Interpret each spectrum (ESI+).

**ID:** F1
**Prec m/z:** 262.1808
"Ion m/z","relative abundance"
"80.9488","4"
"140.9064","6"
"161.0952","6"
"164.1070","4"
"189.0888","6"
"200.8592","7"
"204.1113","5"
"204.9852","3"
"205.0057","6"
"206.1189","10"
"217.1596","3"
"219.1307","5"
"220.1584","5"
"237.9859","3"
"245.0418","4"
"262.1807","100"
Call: Best ion formula, uncertain: C16H24NO2+. Retention time: 843 s.

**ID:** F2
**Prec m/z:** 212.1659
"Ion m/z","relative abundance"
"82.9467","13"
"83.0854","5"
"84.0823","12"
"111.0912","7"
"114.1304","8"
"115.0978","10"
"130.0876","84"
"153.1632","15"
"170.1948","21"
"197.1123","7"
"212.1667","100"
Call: Formula: undetermined. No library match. Retention time: 851 s.

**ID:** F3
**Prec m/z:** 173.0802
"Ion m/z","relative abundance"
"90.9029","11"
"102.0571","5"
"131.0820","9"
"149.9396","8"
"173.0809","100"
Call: Best ion formula, uncertain: C8H13O4+. Retention time: 852 s.

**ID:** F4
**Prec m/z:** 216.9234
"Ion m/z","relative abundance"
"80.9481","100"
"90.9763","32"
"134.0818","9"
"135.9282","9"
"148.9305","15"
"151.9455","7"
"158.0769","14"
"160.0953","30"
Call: Probably not a sample metabolite as such: salt cluster ion, C2H2O4ClNa4+. Retention time: 855 s.

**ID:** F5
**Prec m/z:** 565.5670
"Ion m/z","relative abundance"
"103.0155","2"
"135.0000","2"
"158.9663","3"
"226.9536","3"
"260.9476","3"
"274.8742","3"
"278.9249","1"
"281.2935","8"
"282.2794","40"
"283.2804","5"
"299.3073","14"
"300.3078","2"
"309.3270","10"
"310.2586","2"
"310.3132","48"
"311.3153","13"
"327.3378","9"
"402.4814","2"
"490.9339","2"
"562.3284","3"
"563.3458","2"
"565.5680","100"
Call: Best ion formula, uncertain: C36H73N2O2+. The call may need more than this one scan. Retention time: 856 s.

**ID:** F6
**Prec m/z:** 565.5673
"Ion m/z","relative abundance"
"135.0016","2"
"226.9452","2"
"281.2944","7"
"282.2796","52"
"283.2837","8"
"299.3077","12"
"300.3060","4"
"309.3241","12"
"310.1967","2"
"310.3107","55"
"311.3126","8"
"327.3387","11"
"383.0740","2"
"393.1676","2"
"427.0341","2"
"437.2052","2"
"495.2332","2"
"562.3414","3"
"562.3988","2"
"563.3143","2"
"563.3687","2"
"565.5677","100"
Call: Best ion formula, uncertain: C36H73N2O2+. The call may need more than this one scan. Retention time: 857 s.
Peak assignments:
m/z 281.2944 C18H37N2+
m/z 282.2796 C18H36NO+
m/z 309.3241 C20H41N2+
m/z 310.3107 C20H40NO+
m/z 565.5677 precursor
Ranked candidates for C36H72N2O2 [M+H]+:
N-[2-(hexadecanoylamino)ethyl]octadecanamide, CCCCCCCCCCCCCCCCCC(=O)NCCNC(=O)CCCCCCCCCCCCCCC 0.11
CCCCCCCCCCCCCCCC(=O)NCCN(CC)C(=O)CCCCCCCCCCCCCCC (in silico) 0.05
something else 0.84

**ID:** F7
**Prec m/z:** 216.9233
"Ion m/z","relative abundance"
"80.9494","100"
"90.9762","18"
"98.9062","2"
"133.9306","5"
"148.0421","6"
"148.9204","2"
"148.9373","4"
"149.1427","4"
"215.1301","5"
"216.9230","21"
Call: Probably not a sample metabolite as such: salt cluster ion, C2H2O4ClNa4+. Retention time: 858 s.

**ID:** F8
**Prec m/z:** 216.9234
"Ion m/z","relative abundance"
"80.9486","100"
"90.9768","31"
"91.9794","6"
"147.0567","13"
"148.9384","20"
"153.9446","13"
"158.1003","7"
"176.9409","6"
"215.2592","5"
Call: Probably not a sample metabolite as such: salt cluster ion, C2O2ClF3Na3+. Retention time: 859 s.

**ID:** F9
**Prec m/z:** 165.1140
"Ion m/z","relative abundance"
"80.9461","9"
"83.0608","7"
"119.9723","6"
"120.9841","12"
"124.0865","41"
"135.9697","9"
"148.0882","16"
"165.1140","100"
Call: Composition C8H13N4+; not identified further. This scan alone may not settle the call. Retention time: 861 s.

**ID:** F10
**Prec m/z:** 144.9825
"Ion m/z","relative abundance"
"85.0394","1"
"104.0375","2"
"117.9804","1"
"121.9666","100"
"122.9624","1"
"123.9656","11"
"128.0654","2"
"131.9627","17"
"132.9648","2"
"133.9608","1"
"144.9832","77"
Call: Likely inorganic or metal-containing ion. Retention time: 866 s.

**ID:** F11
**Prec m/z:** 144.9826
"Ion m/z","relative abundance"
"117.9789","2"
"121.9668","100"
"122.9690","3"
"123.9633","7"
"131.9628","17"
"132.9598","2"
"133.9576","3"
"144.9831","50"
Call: Likely inorganic or metal-containing ion. Retention time: 867 s.

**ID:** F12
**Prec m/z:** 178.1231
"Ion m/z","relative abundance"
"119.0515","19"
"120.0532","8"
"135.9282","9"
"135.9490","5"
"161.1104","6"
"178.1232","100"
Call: Best ion formula, uncertain: C11H16NO+. This scan alone may not settle the call. Retention time: 868 s.

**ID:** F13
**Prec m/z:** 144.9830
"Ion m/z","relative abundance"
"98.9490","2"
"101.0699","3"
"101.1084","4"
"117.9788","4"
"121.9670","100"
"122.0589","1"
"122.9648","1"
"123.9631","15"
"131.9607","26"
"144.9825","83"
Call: Best ion formula, uncertain: C5H2N2NaS+. The call may need more than this one scan. Some main peaks are unassigned, so the spectrum may be mixed. Retention time: 868 s.

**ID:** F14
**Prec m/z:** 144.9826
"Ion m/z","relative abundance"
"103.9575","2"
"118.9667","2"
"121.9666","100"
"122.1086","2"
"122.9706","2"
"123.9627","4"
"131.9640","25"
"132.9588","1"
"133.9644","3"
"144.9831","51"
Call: Likely inorganic or metal-containing ion. Retention time: 869 s.

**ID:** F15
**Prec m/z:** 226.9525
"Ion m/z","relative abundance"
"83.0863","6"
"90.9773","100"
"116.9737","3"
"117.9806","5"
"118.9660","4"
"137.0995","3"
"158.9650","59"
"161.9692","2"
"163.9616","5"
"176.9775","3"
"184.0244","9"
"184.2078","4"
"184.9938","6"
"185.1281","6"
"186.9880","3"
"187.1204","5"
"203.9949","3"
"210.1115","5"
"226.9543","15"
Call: Probably not a sample metabolite as such: salt cluster ion, C3HO4F3Na3+. Retention time: 871 s.

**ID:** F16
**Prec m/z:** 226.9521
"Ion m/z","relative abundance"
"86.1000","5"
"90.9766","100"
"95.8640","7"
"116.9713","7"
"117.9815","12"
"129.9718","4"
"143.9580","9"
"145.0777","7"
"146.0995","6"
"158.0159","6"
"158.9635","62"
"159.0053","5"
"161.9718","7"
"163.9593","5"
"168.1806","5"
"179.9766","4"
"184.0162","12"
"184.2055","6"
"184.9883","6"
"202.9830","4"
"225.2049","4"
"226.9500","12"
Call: Likely inorganic or metal-containing ion. Retention time: 874 s.

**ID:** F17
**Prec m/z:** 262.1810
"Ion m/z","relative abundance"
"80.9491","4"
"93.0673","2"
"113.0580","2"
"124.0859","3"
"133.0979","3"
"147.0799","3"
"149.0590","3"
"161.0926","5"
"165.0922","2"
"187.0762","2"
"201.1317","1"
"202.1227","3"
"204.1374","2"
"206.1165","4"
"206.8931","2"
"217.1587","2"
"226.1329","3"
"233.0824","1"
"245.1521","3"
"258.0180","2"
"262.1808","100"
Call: Best ion formula, uncertain: C16H24NO2+. This scan alone may not settle the call. Retention time: 876 s.

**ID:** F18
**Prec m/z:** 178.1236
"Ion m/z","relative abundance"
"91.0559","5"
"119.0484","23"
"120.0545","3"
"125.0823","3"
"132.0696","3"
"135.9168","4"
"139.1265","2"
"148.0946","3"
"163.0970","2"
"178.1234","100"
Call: Likely formula C11H15NO ([M+H]+, ion C11H16NO+). This scan alone may not settle the call. Retention time: 878 s.
Peak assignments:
m/z 119.0484 C8H7O+ (C3H9N lost)
m/z 178.1234 precursor

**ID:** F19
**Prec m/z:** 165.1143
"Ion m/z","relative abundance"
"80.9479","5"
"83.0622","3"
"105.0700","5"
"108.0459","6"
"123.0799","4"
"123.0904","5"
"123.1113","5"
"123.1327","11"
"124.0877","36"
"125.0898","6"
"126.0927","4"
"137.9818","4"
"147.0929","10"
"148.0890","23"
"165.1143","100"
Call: Best ion formula, uncertain: C8H13N4+. This scan alone may not settle the call. Retention time: 878 s.

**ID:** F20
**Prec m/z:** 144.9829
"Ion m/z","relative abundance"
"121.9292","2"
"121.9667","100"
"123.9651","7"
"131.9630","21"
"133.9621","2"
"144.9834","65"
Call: Best ion formula, uncertain: C5H2N2NaS+. The call may need more than this one scan. Some main peaks are unassigned, so the spectrum may be mixed. Retention time: 879 s.

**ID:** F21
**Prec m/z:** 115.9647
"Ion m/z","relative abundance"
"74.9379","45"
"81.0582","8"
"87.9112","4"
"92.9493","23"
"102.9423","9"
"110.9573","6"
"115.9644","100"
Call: Likely inorganic or metal-containing ion. Retention time: 882 s.

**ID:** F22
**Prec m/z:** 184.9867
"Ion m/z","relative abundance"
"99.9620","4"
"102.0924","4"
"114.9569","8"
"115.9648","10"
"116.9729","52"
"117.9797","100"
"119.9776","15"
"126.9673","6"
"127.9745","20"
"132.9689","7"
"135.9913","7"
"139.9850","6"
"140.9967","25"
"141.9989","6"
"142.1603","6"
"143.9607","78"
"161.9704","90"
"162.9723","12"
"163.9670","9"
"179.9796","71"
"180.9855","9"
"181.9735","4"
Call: Likely inorganic or metal-containing ion. Retention time: 882 s.

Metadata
Organism: Mus musculus
Instrument: Bruker impact HD (Q-TOF)
Study design: Maternal and fetal metabolites of pregnant mice at embryonic day 16.5 were profiled by LC-MS.
Sample: time: embryonic day 16.5
Dataset: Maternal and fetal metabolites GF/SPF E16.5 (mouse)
